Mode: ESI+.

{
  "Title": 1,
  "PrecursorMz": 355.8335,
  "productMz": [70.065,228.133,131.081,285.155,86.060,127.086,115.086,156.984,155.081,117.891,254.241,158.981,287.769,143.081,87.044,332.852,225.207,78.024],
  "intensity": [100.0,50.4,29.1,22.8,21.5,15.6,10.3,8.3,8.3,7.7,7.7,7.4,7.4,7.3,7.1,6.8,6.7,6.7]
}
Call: Formula: undetermined. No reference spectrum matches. The spectrum may be mixed. Elutes at 10.5 min. CE 35.

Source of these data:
Source: Homo sapiens
Acquired on: Obitrap ID-X Tribrid
Study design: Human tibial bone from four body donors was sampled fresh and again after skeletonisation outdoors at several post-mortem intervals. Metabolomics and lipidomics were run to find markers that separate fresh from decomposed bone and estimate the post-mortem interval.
Sample metadata: method: HILIC, positive ESI, metabolomics; material: tibial bone; time: 790 days post-mortem; clinical group: deceased body donor; decomposition stage: Skeletonised
Study: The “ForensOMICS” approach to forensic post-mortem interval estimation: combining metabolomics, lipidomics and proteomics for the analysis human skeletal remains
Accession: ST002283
